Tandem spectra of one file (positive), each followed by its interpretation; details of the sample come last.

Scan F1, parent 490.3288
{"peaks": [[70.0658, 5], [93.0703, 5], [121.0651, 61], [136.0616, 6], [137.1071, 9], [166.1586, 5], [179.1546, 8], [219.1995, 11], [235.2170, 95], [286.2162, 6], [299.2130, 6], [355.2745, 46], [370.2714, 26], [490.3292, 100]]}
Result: Fragments with one fitting formula: 121.0651 C8H9O+, 93.0703 C7H9+, 70.0658 C4H8N+. Elutes at 165 s.

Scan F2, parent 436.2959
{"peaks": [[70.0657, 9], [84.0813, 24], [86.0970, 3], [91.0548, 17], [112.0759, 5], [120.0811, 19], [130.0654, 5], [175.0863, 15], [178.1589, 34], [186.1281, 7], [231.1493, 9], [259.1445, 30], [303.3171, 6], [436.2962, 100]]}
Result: Best ion formula, uncertain: C27H38N3O2+. Estimated probability 0.64. Elutes at 166 s.

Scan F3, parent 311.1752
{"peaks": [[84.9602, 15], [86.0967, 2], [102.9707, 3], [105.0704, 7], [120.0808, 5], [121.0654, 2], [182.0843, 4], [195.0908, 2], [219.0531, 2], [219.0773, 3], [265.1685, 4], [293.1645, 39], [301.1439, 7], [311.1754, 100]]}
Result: Neutral losses: H2O to 293.1645. Composition C19H23N2O2+; not identified further. Elutes at 166 s.

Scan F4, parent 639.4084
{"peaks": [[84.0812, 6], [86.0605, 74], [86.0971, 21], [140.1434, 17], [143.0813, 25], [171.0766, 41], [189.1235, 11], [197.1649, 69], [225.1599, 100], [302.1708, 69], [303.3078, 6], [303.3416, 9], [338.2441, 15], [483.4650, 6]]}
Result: Fragments with one fitting formula: 171.0766 C7H11N2O3+, 140.1434 C9H18N+, 86.0971 C5H12N+, 86.0605 C4H8NO+, 84.0812 C5H10N+. Elutes at 166 s.

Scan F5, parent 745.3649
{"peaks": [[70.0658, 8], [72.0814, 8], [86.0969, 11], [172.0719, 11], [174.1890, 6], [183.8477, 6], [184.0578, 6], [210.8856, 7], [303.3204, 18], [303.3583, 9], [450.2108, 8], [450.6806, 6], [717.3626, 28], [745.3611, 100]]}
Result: Fragments with one fitting formula: 172.0719 C6H10N3O3+, 86.0969 C5H12N+, 72.0814 C4H10N+, 70.0658 C4H8N+. Elutes at 166 s.

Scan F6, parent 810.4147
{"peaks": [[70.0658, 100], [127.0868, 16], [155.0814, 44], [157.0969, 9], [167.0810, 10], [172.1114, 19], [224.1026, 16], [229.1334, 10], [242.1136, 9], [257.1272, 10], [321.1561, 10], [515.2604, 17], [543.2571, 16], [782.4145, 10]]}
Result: Fragments with one fitting formula: 127.0868 C6H11N2O+, 70.0658 C4H8N+. Elutes at 167 s.

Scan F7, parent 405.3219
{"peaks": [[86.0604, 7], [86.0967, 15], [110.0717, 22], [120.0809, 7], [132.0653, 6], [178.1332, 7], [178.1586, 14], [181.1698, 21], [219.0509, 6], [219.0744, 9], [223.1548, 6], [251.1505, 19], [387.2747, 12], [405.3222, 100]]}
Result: Fragments with one fitting formula: 120.0809 C8H10N+, 110.0717 C5H8N3+, 86.0967 C5H12N+, 86.0604 C4H8NO+. Elutes at 167 s.

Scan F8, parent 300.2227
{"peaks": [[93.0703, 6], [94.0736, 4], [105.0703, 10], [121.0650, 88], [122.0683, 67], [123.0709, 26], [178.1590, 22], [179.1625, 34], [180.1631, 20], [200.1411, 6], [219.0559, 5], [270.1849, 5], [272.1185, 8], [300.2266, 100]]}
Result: Fragments with one fitting formula: 93.0703 C7H9+. Elutes at 168 s.

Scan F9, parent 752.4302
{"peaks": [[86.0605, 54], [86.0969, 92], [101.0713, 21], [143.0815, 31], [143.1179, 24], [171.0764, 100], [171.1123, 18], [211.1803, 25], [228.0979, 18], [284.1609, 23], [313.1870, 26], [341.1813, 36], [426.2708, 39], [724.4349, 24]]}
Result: Fragments with one fitting formula: 171.0764 C7H11N2O3+, 143.1179 C7H15N2O+, 143.0815 C6H11N2O2+, 101.0713 C4H9N2O+, 86.0969 C5H12N+, 86.0605 C4H8NO+. Elutes at 168 s.

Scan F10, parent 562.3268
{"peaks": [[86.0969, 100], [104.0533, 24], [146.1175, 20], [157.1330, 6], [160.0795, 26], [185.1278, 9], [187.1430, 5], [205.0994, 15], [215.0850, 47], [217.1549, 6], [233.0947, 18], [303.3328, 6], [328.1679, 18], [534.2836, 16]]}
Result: Fragments with one fitting formula: 146.1175 C7H16NO2+, 86.0969 C5H12N+. Elutes at 168 s.

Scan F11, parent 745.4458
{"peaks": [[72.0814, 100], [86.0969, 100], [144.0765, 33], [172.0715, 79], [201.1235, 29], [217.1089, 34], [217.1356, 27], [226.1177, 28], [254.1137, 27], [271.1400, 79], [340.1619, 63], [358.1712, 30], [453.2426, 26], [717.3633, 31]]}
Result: Fragments with one fitting formula: 86.0969 C5H12N+, 72.0814 C4H10N+. Elutes at 170 s.

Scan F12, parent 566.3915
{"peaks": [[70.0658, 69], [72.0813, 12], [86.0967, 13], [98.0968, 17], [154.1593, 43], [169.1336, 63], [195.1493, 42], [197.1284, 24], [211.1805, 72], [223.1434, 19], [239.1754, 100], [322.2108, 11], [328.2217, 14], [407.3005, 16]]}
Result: Fragments with one fitting formula: 169.1336 C9H17N2O+, 154.1593 C10H20N+, 98.0968 C6H12N+, 86.0967 C5H12N+, 72.0813 C4H10N+, 70.0658 C4H8N+. Elutes at 170 s.

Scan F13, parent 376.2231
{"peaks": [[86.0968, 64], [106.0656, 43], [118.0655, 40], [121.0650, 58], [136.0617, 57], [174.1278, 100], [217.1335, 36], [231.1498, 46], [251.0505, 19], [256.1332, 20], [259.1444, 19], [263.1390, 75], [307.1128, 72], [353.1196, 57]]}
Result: Best ion formula, uncertain: C20H30N3O4+. Estimated probability 0.61. Elutes at 170 s.
Chance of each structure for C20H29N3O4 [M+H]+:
0.20 CC(C)CC(N)C(=O)N1CCC(C(=O)NC(C(=O)O)c2ccccc2)CC1
0.06 Leu-Pro-Phe, CC(C)CC(N)C(=O)N1CCCC1C(=O)NC(Cc1ccccc1)C(=O)O
0.06 Ile-Phe-Pro, CCC(C)C(N)C(=O)NC(Cc1ccccc1)C(=O)N1CCCC1C(=O)O
0.05 Leu-Phe-Pro, CC(C)CC(N)C(=O)NC(Cc1ccccc1)C(=O)N1CCCC1C(=O)O
0.63 other

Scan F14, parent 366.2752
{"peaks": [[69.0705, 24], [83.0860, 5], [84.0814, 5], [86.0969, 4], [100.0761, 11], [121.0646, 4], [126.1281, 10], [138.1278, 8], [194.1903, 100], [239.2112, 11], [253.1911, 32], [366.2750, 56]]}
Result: Best ion formula, uncertain: C20H36N3O3+. Estimated probability 0.72. Elutes at 172 s.

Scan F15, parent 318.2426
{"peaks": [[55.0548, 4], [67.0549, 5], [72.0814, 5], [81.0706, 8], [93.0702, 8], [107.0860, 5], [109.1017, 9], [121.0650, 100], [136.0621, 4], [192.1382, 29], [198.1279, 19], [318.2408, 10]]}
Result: Likely formula C20H31NO2 ([M+H]+, ion C20H32NO2+). Estimated probability 0.83. Elutes at 173 s.

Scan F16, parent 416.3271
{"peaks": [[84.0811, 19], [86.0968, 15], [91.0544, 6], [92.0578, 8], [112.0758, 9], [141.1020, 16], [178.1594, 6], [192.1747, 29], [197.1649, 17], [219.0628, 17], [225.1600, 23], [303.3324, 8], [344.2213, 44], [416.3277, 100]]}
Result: Fragments with one fitting formula: 112.0758 C6H10NO+, 91.0544 C7H7+, 86.0968 C5H12N+, 84.0811 C5H10N+. Elutes at 175 s.

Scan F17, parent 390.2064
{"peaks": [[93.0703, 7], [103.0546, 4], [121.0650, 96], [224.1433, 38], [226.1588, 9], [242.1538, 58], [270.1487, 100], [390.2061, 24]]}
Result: Best ion formula, uncertain: C25H28NO3+. A better scan would help confirm this. Estimated probability 0.77. Elutes at 177 s.

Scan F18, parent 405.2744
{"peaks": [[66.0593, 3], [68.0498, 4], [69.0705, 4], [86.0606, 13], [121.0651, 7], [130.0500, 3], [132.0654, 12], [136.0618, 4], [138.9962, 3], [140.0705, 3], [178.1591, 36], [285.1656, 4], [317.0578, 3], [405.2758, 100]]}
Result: Best ion formula, uncertain: C23H37N2O4+. Estimated probability 0.68. Elutes at 180 s.

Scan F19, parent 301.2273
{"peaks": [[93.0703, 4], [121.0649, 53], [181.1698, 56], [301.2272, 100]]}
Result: Likely formula C19H28N2O ([M+H]+, ion C19H29N2O+). Estimated probability 0.78. Elutes at 181 s.

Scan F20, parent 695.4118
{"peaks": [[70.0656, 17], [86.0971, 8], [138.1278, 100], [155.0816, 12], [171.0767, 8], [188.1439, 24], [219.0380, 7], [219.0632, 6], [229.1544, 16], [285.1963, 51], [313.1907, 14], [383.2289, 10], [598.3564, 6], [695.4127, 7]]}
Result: Fragments with one fitting formula: 171.0767 C7H11N2O3+, 155.0816 C7H11N2O2+, 138.1278 C9H16N+, 86.0971 C5H12N+, 70.0656 C4H8N+. Elutes at 181 s.

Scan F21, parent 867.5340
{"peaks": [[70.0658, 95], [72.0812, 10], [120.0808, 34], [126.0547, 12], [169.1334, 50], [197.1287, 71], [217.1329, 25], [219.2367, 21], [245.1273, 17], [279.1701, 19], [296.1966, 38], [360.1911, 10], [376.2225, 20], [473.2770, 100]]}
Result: Likely formula C45H70N8O9 ([M+H]+, ion C45H71N8O9+). Likely class: Polypeptides. Estimated probability 0.86. Elutes at 182 s.

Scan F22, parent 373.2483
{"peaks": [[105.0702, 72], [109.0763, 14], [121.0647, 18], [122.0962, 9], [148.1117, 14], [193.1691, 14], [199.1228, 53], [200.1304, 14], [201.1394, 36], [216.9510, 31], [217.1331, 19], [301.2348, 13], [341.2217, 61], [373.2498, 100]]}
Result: Best ion formula, uncertain: C22H33N2O3+. Estimated probability 0.65. Elutes at 186 s.

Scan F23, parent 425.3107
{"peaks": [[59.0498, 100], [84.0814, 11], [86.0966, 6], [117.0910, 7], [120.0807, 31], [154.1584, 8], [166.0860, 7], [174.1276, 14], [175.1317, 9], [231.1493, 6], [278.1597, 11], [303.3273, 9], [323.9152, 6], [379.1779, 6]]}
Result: Fragments with one fitting formula: 120.0807 C8H10N+, 117.0910 C6H13O2+, 86.0966 C5H12N+, 84.0814 C5H10N+, 59.0498 C3H7O+. Elutes at 186 s.

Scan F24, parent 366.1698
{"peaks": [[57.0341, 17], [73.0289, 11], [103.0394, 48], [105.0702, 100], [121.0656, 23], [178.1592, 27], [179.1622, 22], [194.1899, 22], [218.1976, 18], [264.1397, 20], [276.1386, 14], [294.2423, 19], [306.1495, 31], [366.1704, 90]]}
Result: Neutral losses: C2H4O2 to 306.1495. Best ion formula, uncertain: C22H24NO4+. Estimated probability 0.86. Elutes at 187 s.

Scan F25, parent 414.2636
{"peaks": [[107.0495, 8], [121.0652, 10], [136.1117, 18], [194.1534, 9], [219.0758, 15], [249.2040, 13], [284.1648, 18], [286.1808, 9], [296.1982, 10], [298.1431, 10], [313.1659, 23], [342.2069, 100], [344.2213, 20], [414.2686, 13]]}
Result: Best ion formula, uncertain: C25H36NO4+. This ion alone may not settle the call. Estimated probability 0.74. Elutes at 187 s.

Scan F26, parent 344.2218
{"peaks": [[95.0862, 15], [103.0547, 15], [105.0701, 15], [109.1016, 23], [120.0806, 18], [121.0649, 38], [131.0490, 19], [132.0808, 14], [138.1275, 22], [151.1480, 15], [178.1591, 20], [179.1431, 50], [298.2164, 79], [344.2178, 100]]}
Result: Neutral losses: CH2O2 to 298.2164. Fragments with one fitting formula: 132.0808 C9H10N+, 131.0490 C9H7O+, 121.0649 C8H9O+, 109.1016 C8H13+, 105.0701 C8H9+, 103.0547 C8H7+, 95.0862 C7H11+. Elutes at 187 s.

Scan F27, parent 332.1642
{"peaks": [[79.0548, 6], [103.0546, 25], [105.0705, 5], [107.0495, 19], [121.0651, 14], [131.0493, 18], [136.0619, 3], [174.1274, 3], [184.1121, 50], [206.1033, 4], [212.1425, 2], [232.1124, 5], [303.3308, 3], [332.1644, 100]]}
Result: Likely formula C22H22NO2 ([M]+, ion C22H22NO2+). Estimated probability 0.73. Elutes at 188 s.

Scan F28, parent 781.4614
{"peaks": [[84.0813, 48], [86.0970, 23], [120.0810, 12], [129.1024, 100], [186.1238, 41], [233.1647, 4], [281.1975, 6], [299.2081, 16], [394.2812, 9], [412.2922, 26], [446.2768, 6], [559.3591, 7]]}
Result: Fragments with one fitting formula: 129.1024 C6H13N2O+, 120.0810 C8H10N+, 86.0970 C5H12N+, 84.0813 C5H10N+. Elutes at 188 s.

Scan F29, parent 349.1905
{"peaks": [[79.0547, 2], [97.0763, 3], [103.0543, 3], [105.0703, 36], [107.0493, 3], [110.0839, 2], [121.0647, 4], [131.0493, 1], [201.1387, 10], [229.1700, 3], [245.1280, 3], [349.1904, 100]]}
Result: Best ion formula, uncertain: C22H25N2O2+. Estimated probability 0.63. Elutes at 189 s.

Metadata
Organism: Staphylococcus
Mass spectrometer: Q Exactive HF
Preparation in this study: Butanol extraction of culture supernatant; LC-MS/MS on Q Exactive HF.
Medium: BHI
Dataset: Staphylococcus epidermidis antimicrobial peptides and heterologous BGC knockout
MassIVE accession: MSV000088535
